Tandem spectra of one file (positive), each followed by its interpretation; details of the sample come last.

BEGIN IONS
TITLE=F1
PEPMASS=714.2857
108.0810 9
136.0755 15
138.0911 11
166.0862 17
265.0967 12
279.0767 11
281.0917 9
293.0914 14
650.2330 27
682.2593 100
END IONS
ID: Formula candidates: C35H44N3O13+, score 0.12. Neutral losses: CH4O to 682.2593. Fragments with one fitting formula: 138.0911 C8H12NO+, 136.0755 C8H10NO+, 108.0810 C7H10N+. Possible markers: 136.0755 (tyrosine immonium). Collision energy 27.5.

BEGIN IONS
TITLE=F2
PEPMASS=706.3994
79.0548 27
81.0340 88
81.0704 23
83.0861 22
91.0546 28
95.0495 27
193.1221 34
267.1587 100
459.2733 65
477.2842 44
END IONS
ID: Likely formula C34H56O14 ([M+NH4]+, ion C34H60NO14+). Collision energy 27.5.
Fragment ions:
- 79.0548 = C6H7+
- 81.0340 = C5H5O+
- 81.0704 = C6H9+
- 83.0861 = C6H11+
- 91.0546 = C7H7+
- 95.0495 = C6H7O+
- 193.1221 = C12H17O2+
- 267.1587 = C15H23O4+

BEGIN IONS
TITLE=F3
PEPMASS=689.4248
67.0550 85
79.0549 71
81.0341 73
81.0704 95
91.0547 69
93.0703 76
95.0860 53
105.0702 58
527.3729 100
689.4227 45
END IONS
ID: Neutral losses: C6H10O5 to 527.3729. Fragments with one fitting formula: 105.0702 C8H9+, 95.0860 C7H11+, 93.0703 C7H9+, 91.0547 C7H7+, 81.0704 C6H9+, 81.0341 C5H5O+. Possible markers: 91.0547 (benzyl or tropylium). Collision energy 27.5.

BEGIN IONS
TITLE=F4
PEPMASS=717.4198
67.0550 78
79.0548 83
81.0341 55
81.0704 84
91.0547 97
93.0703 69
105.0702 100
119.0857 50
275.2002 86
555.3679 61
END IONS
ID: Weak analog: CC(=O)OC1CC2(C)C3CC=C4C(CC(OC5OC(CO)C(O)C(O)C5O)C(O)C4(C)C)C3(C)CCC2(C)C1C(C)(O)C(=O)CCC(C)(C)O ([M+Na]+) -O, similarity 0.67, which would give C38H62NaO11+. Formula candidates: C40H61O11+, score 0.67. Top candidate: [M+H]+ of C40H60O11. Assuming C40H61O11+: fragment formulas: 555.3679 C34H51O6+, 275.2002 C18H27O2+, 119.0857 C9H11+, 105.0702 C8H9+, 93.0703 C7H9+, 91.0547 C7H7+, 81.0704 C6H9+, 81.0341 C5H5O+, 79.0548 C6H7+, 67.0550 C5H7+. Neutral losses: C6H10O5 to 555.3679. Collision energy 27.5.

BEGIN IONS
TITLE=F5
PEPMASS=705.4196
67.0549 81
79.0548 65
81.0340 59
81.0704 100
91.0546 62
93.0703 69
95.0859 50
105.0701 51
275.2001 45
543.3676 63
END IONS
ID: Neutral losses: C6H10O5 to 543.3676. Fragments with one fitting formula: 105.0701 C8H9+, 95.0859 C7H11+, 93.0703 C7H9+, 91.0546 C7H7+, 81.0704 C6H9+, 81.0340 C5H5O+. Possible markers: 91.0546 (benzyl or tropylium). Collision energy 27.5.

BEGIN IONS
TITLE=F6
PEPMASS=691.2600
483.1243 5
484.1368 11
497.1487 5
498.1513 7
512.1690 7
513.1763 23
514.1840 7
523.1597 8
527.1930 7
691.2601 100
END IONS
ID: Unassigned. Collision energy 27.5.

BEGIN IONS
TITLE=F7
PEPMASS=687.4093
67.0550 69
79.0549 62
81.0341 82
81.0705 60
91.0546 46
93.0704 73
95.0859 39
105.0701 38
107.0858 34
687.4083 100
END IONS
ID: Fragments with one fitting formula: 107.0858 C8H11+, 105.0701 C8H9+, 95.0859 C7H11+, 93.0704 C7H9+, 91.0546 C7H7+. Possible markers: 91.0546 (benzyl or tropylium). Collision energy 27.5.

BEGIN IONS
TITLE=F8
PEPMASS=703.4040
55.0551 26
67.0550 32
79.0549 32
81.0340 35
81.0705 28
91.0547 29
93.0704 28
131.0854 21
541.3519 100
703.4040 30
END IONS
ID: Neutral losses: C6H10O5 to 541.3519. Fragments with one fitting formula: 131.0854 C10H11+, 93.0704 C7H9+, 91.0547 C7H7+, 81.0340 C5H5O+. Possible markers: 91.0547 (benzyl or tropylium). Collision energy 27.5.

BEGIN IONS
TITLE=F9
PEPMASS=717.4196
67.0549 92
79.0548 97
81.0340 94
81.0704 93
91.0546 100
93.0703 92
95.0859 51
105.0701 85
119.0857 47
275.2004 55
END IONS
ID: Fragments with one fitting formula: 119.0857 C9H11+, 105.0701 C8H9+, 95.0859 C7H11+, 93.0703 C7H9+, 91.0546 C7H7+, 81.0704 C6H9+, 81.0340 C5H5O+. Possible markers: 91.0546 (benzyl or tropylium). Collision energy 27.5.

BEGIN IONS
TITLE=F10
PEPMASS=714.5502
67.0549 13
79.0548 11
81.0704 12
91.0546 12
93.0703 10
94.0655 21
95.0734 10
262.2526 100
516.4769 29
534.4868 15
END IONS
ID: Tentatively the lipid HexCer 34:2;O3 (C40H75NO9, [M+H]+). Collision energy 27.5.
Fragment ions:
- 67.0549 = C5H7+
- 79.0548 = C6H7+
- 81.0704 = C6H9+
- 91.0546 = C7H7+
- 93.0703 = C7H9+
- 94.0655 = C6H8N+
- 262.2526 = C18H32N+
- 516.4769 = C34H62NO2+
- 534.4868 = C34H64NO3+

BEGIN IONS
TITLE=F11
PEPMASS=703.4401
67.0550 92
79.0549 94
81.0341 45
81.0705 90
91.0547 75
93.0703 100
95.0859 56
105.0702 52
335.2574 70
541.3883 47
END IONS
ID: Neutral losses: C6H10O5 to 541.3883. Fragments with one fitting formula: 105.0702 C8H9+, 95.0859 C7H11+, 93.0703 C7H9+, 91.0547 C7H7+, 81.0341 C5H5O+. Possible markers: 91.0547 (benzyl or tropylium). Collision energy 27.5.

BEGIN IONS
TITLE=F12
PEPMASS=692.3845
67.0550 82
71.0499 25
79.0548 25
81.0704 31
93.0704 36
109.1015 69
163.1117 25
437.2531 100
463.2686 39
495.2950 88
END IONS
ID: Tentatively the lipid MGDG 24:4;O4 (C33H54O14, [M+NH4]+). Collision energy 27.5.
Fragment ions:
- 67.0550 = C5H7+
- 71.0499 = C4H7O+
- 79.0548 = C6H7+
- 81.0704 = C6H9+
- 93.0704 = C7H9+
- 109.1015 = C8H13+
- 163.1117 = C11H15O+
- 437.2531 = C24H37O7+
- 495.2950 = C27H43O8+

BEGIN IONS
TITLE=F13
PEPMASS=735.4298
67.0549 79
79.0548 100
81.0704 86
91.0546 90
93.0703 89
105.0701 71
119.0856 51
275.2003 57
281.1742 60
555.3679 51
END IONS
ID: Neutral losses: C6H12O6 to 555.3679. Fragments with one fitting formula: 119.0856 C9H11+, 105.0701 C8H9+, 93.0703 C7H9+, 91.0546 C7H7+, 81.0704 C6H9+. Possible markers: 91.0546 (benzyl or tropylium). Collision energy 27.5.

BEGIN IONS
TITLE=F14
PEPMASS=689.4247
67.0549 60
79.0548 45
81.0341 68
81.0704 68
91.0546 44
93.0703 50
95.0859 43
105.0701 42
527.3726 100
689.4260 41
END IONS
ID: Formula candidates: C39H61O10+, score 0.88. Top candidate: [M+H]+ of C39H60O10. Assuming C39H61O10+: peaks explained: 527.3726 C33H51O5+, 105.0701 C8H9+, 95.0859 C7H11+, 93.0703 C7H9+, 91.0546 C7H7+, 81.0704 C6H9+, 81.0341 C5H5O+, 79.0548 C6H7+, 67.0549 C5H7+. Neutral losses: C6H10O5 to 527.3726. Collision energy 27.5.

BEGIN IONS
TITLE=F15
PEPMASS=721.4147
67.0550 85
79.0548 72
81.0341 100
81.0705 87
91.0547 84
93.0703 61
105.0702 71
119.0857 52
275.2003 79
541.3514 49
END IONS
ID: Likely formula C39H60O12 ([M+H]+, ion C39H61O12+). Collision energy 27.5.
Fragment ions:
- 67.0550 = C5H7+
- 79.0548 = C6H7+
- 81.0341 = C5H5O+
- 81.0705 = C6H9+
- 91.0547 = C7H7+
- 93.0703 = C7H9+
- 105.0702 = C8H9+
- 119.0857 = C9H11+
- 275.2003 = C18H27O2+
- 541.3514 = C33H49O6+

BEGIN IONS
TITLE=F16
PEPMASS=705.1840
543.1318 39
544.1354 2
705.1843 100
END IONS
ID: Ion formula probably C27H38NaO20+. Collision energy 27.5.
Fragment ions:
- 543.1318 = C21H28NaO15+
- 705.1843 = C27H38NaO20+ precursor

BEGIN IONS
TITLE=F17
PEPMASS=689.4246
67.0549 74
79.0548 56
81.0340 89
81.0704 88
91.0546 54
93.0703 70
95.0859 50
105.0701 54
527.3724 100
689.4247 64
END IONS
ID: Formula candidates: C39H61O10+, score 0.87. Top candidate: [M+H]+ of C39H60O10. Assuming C39H61O10+: fragment formulas: 527.3724 C33H51O5+, 105.0701 C8H9+, 95.0859 C7H11+, 93.0703 C7H9+, 91.0546 C7H7+, 81.0704 C6H9+, 81.0340 C5H5O+, 79.0548 C6H7+, 67.0549 C5H7+. Neutral losses: C6H10O5 to 527.3724. Collision energy 27.5.

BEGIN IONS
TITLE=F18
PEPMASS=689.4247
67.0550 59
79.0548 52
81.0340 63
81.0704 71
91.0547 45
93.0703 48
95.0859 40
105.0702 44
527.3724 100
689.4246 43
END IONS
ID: Formula candidates: C39H61O10+, score 0.71. Top candidate: [M+H]+ of C39H60O10. Assuming C39H61O10+: assigned ions: 527.3724 C33H51O5+, 105.0702 C8H9+, 95.0859 C7H11+, 93.0703 C7H9+, 91.0547 C7H7+, 81.0704 C6H9+, 81.0340 C5H5O+, 79.0548 C6H7+, 67.0550 C5H7+. Neutral losses: C6H10O5 to 527.3724. Collision energy 27.5.

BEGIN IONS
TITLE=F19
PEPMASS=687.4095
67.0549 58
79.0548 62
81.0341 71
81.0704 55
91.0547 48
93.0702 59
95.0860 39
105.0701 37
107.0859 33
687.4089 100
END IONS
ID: Formula candidates: C39H59O10+, score 0.59. Top candidate: [M+H]+ of C39H58O10. Assuming C39H59O10+: peaks explained: 107.0859 C8H11+, 105.0701 C8H9+, 95.0860 C7H11+, 93.0702 C7H9+, 91.0547 C7H7+, 81.0704 C6H9+, 81.0341 C5H5O+, 79.0548 C6H7+, 67.0549 C5H7+. Collision energy 27.5.

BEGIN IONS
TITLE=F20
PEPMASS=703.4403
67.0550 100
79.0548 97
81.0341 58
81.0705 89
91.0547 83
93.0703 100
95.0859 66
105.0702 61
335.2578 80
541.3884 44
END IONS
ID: Neutral losses: C6H10O5 to 541.3884. Fragments with one fitting formula: 105.0702 C8H9+, 95.0859 C7H11+, 93.0703 C7H9+, 91.0547 C7H7+, 81.0341 C5H5O+. Possible markers: 91.0547 (benzyl or tropylium). Collision energy 27.5.

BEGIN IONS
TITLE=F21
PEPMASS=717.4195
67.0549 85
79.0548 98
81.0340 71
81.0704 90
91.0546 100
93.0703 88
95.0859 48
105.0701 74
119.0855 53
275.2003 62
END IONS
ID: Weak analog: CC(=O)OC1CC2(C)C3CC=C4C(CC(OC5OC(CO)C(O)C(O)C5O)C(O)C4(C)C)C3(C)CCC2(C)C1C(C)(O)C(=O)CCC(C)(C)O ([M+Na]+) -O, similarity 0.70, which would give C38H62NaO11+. Formula candidates: C40H61O11+, score 0.65. Top candidate: [M+H]+ of C40H60O11. Assuming C40H61O11+: fragments: 275.2003 C18H27O2+, 119.0855 C9H11+, 105.0701 C8H9+, 95.0859 C7H11+, 93.0703 C7H9+, 91.0546 C7H7+, 81.0704 C6H9+, 81.0340 C5H5O+, 79.0548 C6H7+, 67.0549 C5H7+. Collision energy 27.5.

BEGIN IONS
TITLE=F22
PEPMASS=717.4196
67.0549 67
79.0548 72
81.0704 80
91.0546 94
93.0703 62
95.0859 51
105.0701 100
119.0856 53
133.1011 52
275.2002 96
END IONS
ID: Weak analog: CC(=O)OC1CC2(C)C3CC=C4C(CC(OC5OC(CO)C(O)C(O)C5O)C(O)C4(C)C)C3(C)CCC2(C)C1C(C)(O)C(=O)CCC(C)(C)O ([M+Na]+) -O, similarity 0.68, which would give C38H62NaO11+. Formula candidates: C40H61O11+, score 0.80. Top candidate: [M+H]+ of C40H60O11. Assuming C40H61O11+: main product ions: 275.2002 C18H27O2+, 133.1011 C10H13+, 119.0856 C9H11+, 105.0701 C8H9+, 95.0859 C7H11+, 93.0703 C7H9+, 91.0546 C7H7+, 81.0704 C6H9+, 79.0548 C6H7+, 67.0549 C5H7+. Collision energy 27.5.

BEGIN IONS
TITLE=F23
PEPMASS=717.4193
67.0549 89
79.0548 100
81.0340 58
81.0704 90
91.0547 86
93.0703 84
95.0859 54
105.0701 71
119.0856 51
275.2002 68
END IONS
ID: Fragments with one fitting formula: 119.0856 C9H11+, 105.0701 C8H9+, 95.0859 C7H11+, 93.0703 C7H9+, 91.0547 C7H7+, 81.0704 C6H9+, 81.0340 C5H5O+, 79.0548 C6H7+. Possible markers: 91.0547 (benzyl or tropylium). Collision energy 27.5.

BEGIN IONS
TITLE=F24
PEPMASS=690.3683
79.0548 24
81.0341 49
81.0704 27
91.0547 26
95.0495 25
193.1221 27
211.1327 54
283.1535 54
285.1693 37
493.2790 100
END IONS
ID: Tentatively the lipid MGDG 24:5;O4 (C33H52O14, [M+NH4]+). Collision energy 27.5.
Fragment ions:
- 79.0548 = C6H7+
- 81.0341 = C5H5O+
- 81.0704 = C6H9+
- 91.0547 = C7H7+
- 95.0495 = C6H7O+
- 193.1221 = C12H17O2+
- 211.1327 = C12H19O3+
- 283.1535 = C15H23O5+
- 285.1693 = C15H25O5+
- 493.2790 = C27H41O8+

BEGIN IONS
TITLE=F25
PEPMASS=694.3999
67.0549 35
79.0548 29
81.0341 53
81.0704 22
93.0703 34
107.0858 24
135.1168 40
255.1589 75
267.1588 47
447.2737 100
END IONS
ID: Likely formula C33H56O14 ([M+NH4]+, ion C33H60NO14+). Collision energy 27.5.
Fragment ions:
- 67.0549 = C5H7+
- 79.0548 = C6H7+
- 81.0341 = C5H5O+
- 81.0704 = C6H9+
- 93.0703 = C7H9+
- 107.0858 = C8H11+
- 135.1168 = C10H15+
- 255.1589 = C14H23O4+
- 267.1588 = C15H23O4+

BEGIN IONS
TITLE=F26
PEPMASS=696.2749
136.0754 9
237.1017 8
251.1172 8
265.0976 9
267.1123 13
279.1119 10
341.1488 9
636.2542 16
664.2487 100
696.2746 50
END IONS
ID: Neutral losses: CH4O to 664.2487, C2H4O2 to 636.2542. Fragments with one fitting formula: 136.0754 C8H10NO+. Collision energy 27.5.

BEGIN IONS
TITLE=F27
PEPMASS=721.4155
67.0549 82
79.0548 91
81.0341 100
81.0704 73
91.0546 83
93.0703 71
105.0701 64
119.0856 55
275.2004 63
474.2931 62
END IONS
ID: Likely formula C39H60O12 ([M+H]+, ion C39H61O12+). Collision energy 27.5.
Fragment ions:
- 67.0549 = C5H7+
- 79.0548 = C6H7+
- 81.0341 = C5H5O+
- 81.0704 = C6H9+
- 91.0546 = C7H7+
- 93.0703 = C7H9+
- 105.0701 = C8H9+
- 119.0856 = C9H11+
- 275.2004 = C18H27O2+

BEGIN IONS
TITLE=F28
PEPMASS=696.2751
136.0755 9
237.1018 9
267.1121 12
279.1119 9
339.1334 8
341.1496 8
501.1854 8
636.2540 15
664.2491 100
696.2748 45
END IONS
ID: Neutral losses: CH4O to 664.2491, C2H4O2 to 636.2540. Fragments with one fitting formula: 136.0755 C8H10NO+. Collision energy 27.5.

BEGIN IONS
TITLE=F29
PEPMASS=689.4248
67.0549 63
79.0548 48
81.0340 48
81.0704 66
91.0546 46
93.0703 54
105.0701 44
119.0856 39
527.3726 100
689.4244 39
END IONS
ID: Neutral losses: C6H10O5 to 527.3726. Fragments with one fitting formula: 119.0856 C9H11+, 105.0701 C8H9+, 93.0703 C7H9+, 91.0546 C7H7+, 81.0704 C6H9+, 81.0340 C5H5O+, 79.0548 C6H7+. Possible markers: 91.0546 (benzyl or tropylium). Collision energy 27.5.

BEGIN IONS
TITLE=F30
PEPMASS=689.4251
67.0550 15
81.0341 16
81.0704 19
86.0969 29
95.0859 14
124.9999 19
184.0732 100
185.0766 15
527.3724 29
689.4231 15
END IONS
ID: Neutral losses: C6H10O5 to 527.3724. Fragments with one fitting formula: 95.0859 C7H11+, 86.0969 C5H12N+, 81.0704 C6H9+, 81.0341 C5H5O+. Collision energy 27.5.

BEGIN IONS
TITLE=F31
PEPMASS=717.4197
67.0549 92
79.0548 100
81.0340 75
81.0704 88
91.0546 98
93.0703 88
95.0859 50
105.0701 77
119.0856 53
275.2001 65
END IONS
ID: Fragments with one fitting formula: 119.0856 C9H11+, 105.0701 C8H9+, 95.0859 C7H11+, 93.0703 C7H9+, 91.0546 C7H7+, 81.0704 C6H9+, 81.0340 C5H5O+, 79.0548 C6H7+. Possible markers: 91.0546 (benzyl or tropylium). Collision energy 27.5.

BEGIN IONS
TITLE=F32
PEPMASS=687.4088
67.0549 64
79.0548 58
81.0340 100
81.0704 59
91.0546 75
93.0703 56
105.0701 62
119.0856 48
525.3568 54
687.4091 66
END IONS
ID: Neutral losses: C6H10O5 to 525.3568. Fragments with one fitting formula: 119.0856 C9H11+, 105.0701 C8H9+, 93.0703 C7H9+, 91.0546 C7H7+, 81.0704 C6H9+, 81.0340 C5H5O+, 79.0548 C6H7+. Possible markers: 91.0546 (benzyl or tropylium). Collision energy 27.5.

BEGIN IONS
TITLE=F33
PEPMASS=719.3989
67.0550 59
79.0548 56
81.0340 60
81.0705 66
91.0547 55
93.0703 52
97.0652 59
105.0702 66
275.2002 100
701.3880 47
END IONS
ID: Fragments with one fitting formula: 105.0702 C8H9+, 97.0652 C6H9O+, 93.0703 C7H9+, 91.0547 C7H7+, 81.0340 C5H5O+. Possible markers: 91.0547 (benzyl or tropylium). Collision energy 27.5.

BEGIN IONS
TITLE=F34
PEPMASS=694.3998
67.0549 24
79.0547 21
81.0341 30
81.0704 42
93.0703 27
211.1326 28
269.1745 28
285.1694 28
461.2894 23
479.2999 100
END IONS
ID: Fragments with one fitting formula: 93.0703 C7H9+, 81.0704 C6H9+, 81.0341 C5H5O+, 79.0547 C6H7+. Collision energy 27.5.

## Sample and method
Organism listed for the study: Catalpa ovata
MS platform: Q Exactive
Project: Reference metabolome of Catalpa ovata, several tissues, redundant spectra removed
